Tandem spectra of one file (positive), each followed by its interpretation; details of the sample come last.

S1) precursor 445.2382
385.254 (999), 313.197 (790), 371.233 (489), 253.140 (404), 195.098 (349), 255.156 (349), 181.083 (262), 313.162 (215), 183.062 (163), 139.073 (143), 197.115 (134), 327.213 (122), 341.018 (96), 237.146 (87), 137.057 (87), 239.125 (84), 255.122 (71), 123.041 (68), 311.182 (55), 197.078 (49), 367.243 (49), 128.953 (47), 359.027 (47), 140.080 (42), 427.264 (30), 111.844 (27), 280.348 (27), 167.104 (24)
Best ion formula, uncertain: C20H38NaO9+. It comes off at 315 s.
Peak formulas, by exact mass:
  m/z 123.041 C5H8NaO2+
  m/z 137.057 C6H10NaO2+
  m/z 139.073 C6H12NaO2+
  m/z 181.083 C8H14NaO3+
  m/z 183.062 C7H12NaO4+
  m/z 195.098 C9H16NaO3+
  m/z 197.078 C8H14NaO4+
  m/z 197.115 C9H18NaO3+
  m/z 237.146 C12H22NaO3+
  m/z 239.125 C11H20NaO4+
  m/z 253.140 C12H22NaO4+
  m/z 255.156 C12H24NaO4+
  m/z 311.182 C15H28NaO5+
  m/z 313.162 C14H26NaO6+
  m/z 313.197 C15H30NaO5+
  m/z 327.213 C16H32NaO5+
  m/z 367.243 C19H36NaO5+ (loss of CH2O4)

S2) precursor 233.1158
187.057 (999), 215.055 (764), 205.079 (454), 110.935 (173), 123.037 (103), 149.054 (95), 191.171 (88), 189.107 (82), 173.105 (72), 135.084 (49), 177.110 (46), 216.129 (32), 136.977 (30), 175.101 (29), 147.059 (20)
The ion is C14H17O3+. A better scan would help confirm this. Much of the strong signal is not assigned to this ion. It comes off at 331 s.

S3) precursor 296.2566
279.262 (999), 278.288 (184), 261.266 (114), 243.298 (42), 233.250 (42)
The ion is C18H34NO2+. A better scan would help confirm this. Much of the strong signal is not assigned to this ion. It comes off at 413 s.

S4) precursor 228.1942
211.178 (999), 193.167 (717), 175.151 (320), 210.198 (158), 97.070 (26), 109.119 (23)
Best ion formula, uncertain: C13H26NO2+. A better scan would help confirm this. Much of the strong signal is not assigned to this ion. It comes off at 370 s.

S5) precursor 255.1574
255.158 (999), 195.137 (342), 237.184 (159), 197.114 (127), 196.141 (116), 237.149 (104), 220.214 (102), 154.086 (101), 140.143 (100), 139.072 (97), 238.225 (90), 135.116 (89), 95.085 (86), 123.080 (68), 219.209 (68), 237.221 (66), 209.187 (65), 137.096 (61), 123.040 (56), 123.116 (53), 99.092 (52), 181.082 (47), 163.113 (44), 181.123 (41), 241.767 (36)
Best ion formula, uncertain: C14H23O4+. It comes off at 342 s.

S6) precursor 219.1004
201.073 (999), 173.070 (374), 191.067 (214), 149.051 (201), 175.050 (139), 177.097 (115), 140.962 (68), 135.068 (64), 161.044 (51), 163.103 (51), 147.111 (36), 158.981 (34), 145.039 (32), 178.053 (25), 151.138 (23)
The ion is C13H15O3+. A better scan would help confirm this. Much of the strong signal is not assigned to this ion. It comes off at 381 s.

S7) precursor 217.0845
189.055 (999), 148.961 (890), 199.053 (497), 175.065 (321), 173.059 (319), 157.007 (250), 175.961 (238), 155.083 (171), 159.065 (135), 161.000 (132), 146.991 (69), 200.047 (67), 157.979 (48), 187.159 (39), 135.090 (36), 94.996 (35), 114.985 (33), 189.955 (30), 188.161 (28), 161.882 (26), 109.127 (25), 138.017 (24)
The ion is C13H13O3+. A better scan would help confirm this. Much of the strong signal is not assigned to this ion. It comes off at 366 s.

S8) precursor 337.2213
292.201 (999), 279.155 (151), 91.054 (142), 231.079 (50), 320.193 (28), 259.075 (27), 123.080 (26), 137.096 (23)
Mass differences fit CH3NO to 292.201. Candidate ion formulas, none certain: C17H29N4O3+ 0.88. Top candidate: [M+H]+ of C17H28N4O3. If C17H29N4O3+: fragments: 292.201 C16H26N3O2+, 91.054 C7H7+. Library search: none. It comes off at 331 s.

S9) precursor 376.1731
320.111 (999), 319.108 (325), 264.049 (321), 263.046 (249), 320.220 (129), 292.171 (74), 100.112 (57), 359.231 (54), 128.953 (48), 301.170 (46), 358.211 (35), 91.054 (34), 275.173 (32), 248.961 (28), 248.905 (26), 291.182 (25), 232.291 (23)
Best ion formula, uncertain: C20H26NO6+. A better scan would help confirm this. It comes off at 356 s.
Peak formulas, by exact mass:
  m/z 100.112 C6H14N+
  m/z 264.049 C12H10NO6+
  m/z 320.111 C16H18NO6+ (loss of C4H8)

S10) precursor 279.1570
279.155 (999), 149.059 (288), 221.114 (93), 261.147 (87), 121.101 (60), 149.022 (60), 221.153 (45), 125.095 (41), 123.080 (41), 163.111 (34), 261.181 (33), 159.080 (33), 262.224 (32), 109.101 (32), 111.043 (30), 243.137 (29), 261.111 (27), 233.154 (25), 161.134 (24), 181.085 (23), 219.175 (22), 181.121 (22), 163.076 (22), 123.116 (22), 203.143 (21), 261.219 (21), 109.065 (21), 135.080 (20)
Mass differences fit H2O to 261.147, 2 H2O to 243.137. Small ions: 163.111 C11H15O+, 135.080 C9H11O+, 123.116 C9H15+, 121.101 C9H13+, 109.101 C8H13+, 109.065 C7H9O+. No formula scored well. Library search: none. It comes off at 322 s.

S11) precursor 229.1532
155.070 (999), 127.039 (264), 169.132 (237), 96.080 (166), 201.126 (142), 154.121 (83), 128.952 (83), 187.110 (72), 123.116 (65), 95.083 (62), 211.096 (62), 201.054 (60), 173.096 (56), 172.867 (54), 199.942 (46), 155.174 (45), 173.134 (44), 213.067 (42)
The ion is C11H21N2O3+. A better scan would help confirm this. It comes off at 313 s.
Peak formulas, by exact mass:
  m/z 96.080 C6H10N+
  m/z 123.116 C9H15+
  m/z 127.039 C6H7O3+
  m/z 154.121 C9H16NO+ (loss of C2H5NO2)
  m/z 155.070 C8H11O3+ (loss of C3H10N2)
  m/z 169.132 C9H17N2O+ (loss of C2H4O2)

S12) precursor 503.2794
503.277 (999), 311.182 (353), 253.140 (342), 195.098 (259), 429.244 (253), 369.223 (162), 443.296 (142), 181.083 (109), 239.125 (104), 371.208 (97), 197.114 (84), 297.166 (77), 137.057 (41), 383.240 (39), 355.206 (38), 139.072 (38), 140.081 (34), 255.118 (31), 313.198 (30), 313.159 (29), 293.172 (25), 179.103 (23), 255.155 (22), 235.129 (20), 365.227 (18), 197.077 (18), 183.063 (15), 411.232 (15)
Candidate ion formulas, none certain: C23H44NaO10+ 0.19. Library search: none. It comes off at 304 s.

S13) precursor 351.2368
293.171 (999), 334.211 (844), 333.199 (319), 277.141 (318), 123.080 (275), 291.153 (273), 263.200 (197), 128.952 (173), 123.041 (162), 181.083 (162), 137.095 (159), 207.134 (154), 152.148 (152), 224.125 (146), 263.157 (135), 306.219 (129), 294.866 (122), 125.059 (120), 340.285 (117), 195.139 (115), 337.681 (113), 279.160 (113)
Mass differences fit NH3 to 334.211. Small ions: 137.095 C9H13O+, 125.059 C7H9O2+, 123.080 C8H11O+. No formula scored well. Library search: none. It comes off at 366 s.

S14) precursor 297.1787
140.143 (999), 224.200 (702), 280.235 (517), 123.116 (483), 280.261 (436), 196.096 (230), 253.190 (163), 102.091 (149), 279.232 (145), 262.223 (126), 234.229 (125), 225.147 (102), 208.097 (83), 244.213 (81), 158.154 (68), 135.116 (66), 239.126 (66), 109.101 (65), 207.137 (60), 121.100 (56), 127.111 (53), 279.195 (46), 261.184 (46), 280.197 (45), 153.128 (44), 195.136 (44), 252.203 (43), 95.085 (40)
Best ion formula, uncertain: C15H25N2O4+. A better scan would help confirm this. It comes off at 402 s.
Peak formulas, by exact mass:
  m/z 95.085 C7H11+
  m/z 102.091 C5H12NO+
  m/z 109.101 C8H13+
  m/z 121.100 C9H13+
  m/z 123.116 C9H15+
  m/z 127.111 C8H15O+
  m/z 135.116 C10H15+
  m/z 140.143 C9H18N+
  m/z 158.154 C9H20NO+
  m/z 195.136 C12H19O2+
  m/z 196.096 C10H14NO3+
  m/z 207.137 C13H19O2+ (loss of C2H6N2O2)
  m/z 208.097 C11H14NO3+ (loss of C4H11NO)
  m/z 225.147 C13H21O3+ (loss of C2H4N2O)
  m/z 253.190 C14H25N2O2+ (loss of CO2)

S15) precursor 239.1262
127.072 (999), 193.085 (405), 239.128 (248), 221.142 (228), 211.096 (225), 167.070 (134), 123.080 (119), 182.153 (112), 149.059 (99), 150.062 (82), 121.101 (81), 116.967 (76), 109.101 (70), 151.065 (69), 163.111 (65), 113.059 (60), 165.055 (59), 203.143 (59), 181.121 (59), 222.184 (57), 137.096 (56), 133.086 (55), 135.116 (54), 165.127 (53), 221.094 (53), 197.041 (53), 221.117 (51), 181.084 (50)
C13H19O4+; most likely C13H18O4 as [M+H]+. No structure assigned. It comes off at 394 s.

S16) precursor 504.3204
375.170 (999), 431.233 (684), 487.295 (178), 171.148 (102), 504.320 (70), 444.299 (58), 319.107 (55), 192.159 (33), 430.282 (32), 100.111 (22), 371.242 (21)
Best ion formula, uncertain: C29H47NO4P+. It comes off at 363 s.
Structure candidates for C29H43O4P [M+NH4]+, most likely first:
  47% CC(C)(C)c1cc2c(c(C(C)(C)C)c1)OP(=O)(O)Oc1c(cc(C(C)(C)C)cc1C(C)(C)C)C2
  53% other
Peak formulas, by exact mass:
  m/z 319.107 C17H20O4P+
  m/z 375.170 C21H28O4P+
  m/z 431.233 C25H36O4P+ (loss of C4H11N)
  m/z 487.295 C29H44O4P+ (loss of NH3)
  m/z 504.320 C29H47NO4P+ precursor

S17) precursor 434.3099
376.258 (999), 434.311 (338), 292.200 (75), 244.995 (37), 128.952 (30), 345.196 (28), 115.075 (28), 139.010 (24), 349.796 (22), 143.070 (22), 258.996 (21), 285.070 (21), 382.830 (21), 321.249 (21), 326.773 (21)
C23H40N5O3+; most likely C23H39N5O3 as [M+H]+. No structure assigned. A better scan would help confirm this. It comes off at 416 s.
Peak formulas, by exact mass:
  m/z 292.200 C16H26N3O2+
  m/z 376.258 C21H34N3O3+ (loss of C2H6N2)
  m/z 434.311 C23H40N5O3+ precursor

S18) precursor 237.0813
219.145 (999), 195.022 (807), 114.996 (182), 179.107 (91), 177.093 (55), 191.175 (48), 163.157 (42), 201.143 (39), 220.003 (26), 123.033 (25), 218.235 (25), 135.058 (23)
Likely calcium adduct ion: CaC8H21O3S+. A better scan would help confirm this. It comes off at 360 s.

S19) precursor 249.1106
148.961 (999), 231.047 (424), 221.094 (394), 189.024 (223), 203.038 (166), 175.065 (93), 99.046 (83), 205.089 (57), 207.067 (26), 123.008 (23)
The ion is C14H17O4+. A better scan would help confirm this. Much of the strong signal is not assigned to this ion. It comes off at 342 s.

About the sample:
Source: Homo sapiens
Mass spectrometer: LTQ Orbitrap Velos
This injection: time: 7 hours; treatment: mock infection; material: Calu-3 2B4 cells; method: lipidomics, positive mode
Title: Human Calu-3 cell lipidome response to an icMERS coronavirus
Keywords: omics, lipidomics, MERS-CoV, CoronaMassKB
